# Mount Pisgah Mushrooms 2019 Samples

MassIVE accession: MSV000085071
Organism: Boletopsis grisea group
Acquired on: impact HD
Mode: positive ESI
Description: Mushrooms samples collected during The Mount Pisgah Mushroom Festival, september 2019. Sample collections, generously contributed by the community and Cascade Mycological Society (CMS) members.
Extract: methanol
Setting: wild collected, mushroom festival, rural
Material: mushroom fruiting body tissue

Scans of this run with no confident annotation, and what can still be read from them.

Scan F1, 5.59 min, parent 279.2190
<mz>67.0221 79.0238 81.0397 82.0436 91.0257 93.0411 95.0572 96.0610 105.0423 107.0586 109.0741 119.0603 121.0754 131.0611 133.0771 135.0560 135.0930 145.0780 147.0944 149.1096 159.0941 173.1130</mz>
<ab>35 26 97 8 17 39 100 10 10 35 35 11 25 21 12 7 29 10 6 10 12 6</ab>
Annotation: By mass alone: 121.0754 C7H9N2+, 119.0603 C7H7N2+.

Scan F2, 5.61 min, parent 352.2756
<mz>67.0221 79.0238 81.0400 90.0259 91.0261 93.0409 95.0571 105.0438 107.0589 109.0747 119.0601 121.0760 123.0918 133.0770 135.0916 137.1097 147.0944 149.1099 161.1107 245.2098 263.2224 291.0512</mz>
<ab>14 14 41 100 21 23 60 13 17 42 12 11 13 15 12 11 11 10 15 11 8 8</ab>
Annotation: By mass alone: 135.0916 C8H11N2+, 123.0918 C7H11N2+, 121.0760 C7H9N2+, 119.0601 C7H7N2+.

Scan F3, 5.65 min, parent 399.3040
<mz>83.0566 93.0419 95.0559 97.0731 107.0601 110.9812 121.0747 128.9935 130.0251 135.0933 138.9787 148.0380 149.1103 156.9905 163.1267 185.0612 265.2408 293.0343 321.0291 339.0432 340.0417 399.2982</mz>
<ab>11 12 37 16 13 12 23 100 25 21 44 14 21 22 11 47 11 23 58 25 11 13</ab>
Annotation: By mass alone: 107.0601 C6H7N2+.

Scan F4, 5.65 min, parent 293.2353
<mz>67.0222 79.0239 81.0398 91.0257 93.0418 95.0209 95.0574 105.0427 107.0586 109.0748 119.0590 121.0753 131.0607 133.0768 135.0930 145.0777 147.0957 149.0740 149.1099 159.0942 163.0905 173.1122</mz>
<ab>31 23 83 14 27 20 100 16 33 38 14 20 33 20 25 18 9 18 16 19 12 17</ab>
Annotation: Not annotated.

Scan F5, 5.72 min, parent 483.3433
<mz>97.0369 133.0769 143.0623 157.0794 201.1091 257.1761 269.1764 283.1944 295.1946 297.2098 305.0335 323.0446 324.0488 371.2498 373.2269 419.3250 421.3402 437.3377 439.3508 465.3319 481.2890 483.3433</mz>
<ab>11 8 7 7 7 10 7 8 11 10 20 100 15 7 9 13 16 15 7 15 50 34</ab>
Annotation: Tentative composition C26H47N2O6+. The call may need more than this one scan. Some main peaks are unassigned, so the spectrum may be mixed.

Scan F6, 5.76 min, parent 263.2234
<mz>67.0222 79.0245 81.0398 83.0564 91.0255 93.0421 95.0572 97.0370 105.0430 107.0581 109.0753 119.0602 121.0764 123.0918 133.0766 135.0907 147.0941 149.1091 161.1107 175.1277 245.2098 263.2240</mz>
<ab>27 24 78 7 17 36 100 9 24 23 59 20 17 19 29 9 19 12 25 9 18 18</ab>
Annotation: By mass alone: 123.0918 C7H11N2+, 121.0764 C7H9N2+, 119.0602 C7H7N2+, 109.0753 C6H9N2+.

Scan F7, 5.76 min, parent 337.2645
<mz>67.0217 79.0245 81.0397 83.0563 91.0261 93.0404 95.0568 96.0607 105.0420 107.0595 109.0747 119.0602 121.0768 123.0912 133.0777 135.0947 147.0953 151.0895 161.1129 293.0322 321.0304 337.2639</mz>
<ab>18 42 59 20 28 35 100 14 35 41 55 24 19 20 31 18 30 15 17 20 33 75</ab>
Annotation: Tentative composition C21H38OP+. Possibly formed in the source. Some main peaks are unassigned, so the spectrum may be mixed.

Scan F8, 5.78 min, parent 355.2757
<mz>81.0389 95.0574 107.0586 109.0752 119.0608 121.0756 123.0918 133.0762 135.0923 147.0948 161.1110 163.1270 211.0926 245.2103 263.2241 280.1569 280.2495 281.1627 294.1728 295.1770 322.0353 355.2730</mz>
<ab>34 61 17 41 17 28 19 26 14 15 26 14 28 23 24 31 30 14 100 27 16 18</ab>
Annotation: By mass alone: 133.0762 C8H9N2+, 123.0918 C7H11N2+, 121.0756 C7H9N2+, 119.0608 C7H7N2+, 109.0752 C6H9N2+.

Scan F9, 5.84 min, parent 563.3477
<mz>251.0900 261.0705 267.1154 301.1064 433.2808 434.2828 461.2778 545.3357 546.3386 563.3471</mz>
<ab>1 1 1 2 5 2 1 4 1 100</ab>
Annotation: Neutral losses: H2O to 545.3357. Candidate ion formulas, none certain: C32H48N2NaO5+ (score 0.25, explains 91%).

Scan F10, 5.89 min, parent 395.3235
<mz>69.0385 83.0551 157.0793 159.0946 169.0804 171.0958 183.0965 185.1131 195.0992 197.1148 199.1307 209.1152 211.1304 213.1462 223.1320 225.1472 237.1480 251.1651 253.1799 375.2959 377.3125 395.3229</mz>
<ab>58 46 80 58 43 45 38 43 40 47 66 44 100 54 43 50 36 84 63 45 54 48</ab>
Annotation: Neutral losses: H2O to 377.3125.

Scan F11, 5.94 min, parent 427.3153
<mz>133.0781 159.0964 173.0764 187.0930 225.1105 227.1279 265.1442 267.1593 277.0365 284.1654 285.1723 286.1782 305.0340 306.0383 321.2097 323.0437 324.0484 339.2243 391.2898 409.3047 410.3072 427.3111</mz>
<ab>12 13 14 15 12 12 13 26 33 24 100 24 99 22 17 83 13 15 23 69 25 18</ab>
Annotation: Neutral losses: H2O to 409.3047.

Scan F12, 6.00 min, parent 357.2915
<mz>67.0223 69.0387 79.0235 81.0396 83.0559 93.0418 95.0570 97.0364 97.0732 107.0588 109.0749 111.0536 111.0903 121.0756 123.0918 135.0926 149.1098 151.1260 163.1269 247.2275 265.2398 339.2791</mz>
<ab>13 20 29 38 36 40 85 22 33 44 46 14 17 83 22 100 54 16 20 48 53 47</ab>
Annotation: Neutral losses: H2O to 339.2791. By mass alone: 123.0918 C7H11N2+, 121.0756 C7H9N2+.

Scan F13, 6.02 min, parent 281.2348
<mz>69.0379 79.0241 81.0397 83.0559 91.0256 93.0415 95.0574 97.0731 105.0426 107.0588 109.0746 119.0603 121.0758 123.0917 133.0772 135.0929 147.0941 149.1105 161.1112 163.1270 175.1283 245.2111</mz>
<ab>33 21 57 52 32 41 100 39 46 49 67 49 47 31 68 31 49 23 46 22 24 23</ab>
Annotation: By mass alone: 123.0917 C7H11N2+, 121.0758 C7H9N2+.

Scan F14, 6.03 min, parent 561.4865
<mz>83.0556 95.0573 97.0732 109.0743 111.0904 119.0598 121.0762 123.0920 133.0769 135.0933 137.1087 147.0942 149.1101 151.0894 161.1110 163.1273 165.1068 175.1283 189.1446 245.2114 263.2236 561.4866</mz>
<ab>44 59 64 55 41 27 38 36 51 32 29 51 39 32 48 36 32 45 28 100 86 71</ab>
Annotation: By mass alone: 123.0920 C7H11N2+, 121.0762 C7H9N2+, 119.0598 C7H7N2+.

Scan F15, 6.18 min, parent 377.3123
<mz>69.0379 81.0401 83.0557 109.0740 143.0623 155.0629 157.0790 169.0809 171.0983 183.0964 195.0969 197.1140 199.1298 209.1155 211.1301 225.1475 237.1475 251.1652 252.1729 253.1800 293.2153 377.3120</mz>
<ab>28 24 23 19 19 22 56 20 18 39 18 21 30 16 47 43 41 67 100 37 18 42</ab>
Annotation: No confident match or formula.

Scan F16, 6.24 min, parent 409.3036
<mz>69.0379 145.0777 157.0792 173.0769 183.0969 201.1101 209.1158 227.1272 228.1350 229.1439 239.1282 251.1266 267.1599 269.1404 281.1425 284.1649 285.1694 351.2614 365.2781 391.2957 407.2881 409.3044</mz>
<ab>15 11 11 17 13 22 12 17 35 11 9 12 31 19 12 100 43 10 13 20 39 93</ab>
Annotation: Unassigned.

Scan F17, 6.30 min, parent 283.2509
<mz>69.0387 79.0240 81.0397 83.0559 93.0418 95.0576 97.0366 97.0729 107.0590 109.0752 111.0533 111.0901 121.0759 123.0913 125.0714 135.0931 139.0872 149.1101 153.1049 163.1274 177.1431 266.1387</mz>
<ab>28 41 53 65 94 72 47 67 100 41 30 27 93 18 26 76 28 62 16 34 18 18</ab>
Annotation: By mass alone: 139.0872 C7H11N2O+, 125.0714 C6H9N2O+.

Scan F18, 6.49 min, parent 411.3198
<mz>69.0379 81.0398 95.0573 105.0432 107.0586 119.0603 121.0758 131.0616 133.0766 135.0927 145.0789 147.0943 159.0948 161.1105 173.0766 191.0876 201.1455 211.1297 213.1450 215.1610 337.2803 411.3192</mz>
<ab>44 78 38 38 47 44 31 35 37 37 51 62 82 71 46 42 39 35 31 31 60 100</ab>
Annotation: By mass alone: 121.0758 C7H9N2+, 119.0603 C7H7N2+.

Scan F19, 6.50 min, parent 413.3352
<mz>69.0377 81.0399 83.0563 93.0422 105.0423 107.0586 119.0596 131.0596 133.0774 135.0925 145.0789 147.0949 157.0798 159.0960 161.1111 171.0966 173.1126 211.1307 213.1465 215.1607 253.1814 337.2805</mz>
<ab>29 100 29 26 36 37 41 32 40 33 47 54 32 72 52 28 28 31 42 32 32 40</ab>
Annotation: By mass alone: 131.0596 C8H7N2+, 119.0596 C7H7N2+.

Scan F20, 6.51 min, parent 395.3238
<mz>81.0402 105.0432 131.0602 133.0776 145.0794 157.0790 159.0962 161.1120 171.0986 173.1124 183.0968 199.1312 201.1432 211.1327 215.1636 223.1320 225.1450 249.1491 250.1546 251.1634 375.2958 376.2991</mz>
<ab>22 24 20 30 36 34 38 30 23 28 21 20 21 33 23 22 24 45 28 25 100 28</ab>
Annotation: By mass alone: 131.0602 C8H7N2+.

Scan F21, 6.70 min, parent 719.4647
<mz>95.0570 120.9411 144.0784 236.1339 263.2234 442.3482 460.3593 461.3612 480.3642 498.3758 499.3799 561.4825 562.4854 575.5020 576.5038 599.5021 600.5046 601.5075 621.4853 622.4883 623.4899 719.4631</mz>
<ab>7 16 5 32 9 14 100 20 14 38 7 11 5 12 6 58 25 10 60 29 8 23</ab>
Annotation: Tentative composition C39H69NaO8P+. This scan alone may not settle the call.

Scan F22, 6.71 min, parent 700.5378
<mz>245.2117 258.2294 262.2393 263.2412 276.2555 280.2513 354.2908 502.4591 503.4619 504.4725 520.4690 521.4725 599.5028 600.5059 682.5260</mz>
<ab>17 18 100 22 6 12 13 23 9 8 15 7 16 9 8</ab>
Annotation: Tentative composition C39H74NO9+.
